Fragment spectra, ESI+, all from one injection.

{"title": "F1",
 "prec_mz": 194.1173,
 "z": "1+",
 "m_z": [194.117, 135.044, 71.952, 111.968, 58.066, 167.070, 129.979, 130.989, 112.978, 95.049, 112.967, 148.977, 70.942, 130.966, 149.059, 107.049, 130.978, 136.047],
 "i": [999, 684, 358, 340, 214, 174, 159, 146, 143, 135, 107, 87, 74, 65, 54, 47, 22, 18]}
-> C11H16NO2+; most likely C11H16NO2 as [M]+. No structure assigned. Retention time: 5.6 min.

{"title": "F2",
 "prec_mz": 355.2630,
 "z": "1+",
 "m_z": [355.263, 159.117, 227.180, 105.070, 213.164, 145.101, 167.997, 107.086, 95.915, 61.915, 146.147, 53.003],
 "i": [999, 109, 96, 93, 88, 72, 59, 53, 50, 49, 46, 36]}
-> Ion formula probably C24H35O2+. Retention time: 5.6 min.
Peaks:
  355.263 precursor
  227.180 C17H23+ (loss of C7H12O2)
  213.164 C16H21+ (loss of C8H14O2)
  159.117 C12H15+ (loss of C12H20O2)
  145.101 C11H13+
  107.086 C8H11+
  105.070 C8H9+
  53.003 C3HO+
Ranked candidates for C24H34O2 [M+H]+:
  C=C(C)C(=O)OCC1(C)CCCC2(C)c3ccc(C(C)C)cc3CCC12: 38%
  CC12C=CC=CC1CCC1C2CCC2(C)C(C3CCC(=O)OC3)CCC12: 5%
  CCCC(=CC=C(C)C=CC=C(C)C=CC1=CCCCC1)C(=O)OCC: 4%
  something else: 53%

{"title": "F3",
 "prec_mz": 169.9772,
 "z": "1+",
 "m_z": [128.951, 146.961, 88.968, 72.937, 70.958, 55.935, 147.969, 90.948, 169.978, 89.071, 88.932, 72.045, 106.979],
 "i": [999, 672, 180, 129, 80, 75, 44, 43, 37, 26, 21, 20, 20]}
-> Reads as inorganic or metal-containing ion. Retention time: 5.6 min.

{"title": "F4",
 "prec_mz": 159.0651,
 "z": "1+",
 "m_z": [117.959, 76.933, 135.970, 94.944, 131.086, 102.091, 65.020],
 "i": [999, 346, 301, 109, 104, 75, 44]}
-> Reads as inorganic or metal-containing ion. Retention time: 5.6 min.

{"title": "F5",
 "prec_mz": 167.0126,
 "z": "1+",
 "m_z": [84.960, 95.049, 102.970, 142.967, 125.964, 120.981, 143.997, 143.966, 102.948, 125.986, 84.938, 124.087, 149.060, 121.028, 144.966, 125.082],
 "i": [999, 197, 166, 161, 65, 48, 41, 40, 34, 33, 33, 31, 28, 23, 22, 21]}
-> Reads as inorganic or metal-containing ion. Retention time: 5.6 min.

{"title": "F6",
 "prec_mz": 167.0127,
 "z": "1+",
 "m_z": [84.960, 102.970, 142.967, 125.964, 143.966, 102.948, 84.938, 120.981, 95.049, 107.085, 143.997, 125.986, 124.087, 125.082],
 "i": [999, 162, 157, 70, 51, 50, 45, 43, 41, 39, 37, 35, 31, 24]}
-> Reads as inorganic or metal-containing ion. Retention time: 5.8 min.

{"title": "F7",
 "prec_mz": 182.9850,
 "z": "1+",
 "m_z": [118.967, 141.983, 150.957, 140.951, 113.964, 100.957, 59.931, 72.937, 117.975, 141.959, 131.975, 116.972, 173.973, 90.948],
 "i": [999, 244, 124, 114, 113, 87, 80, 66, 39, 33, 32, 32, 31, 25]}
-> Reads as inorganic or metal-containing ion. Retention time: 5.8 min.

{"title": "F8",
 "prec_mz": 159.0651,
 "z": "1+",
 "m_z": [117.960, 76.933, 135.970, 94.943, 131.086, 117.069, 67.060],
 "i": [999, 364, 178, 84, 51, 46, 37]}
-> Reads as inorganic or metal-containing ion. Retention time: 5.9 min.

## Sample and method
Organism or sample type: Rattus norvegicus
Mass spectrometer: Q Exactive
Preparation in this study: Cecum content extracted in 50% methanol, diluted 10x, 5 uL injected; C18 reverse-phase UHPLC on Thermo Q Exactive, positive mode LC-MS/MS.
Setting: site NY
Material: cecum
Extract: 50% MeOH
Method: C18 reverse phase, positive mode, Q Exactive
Project: CMI - SEED - Cecum Metabolomics
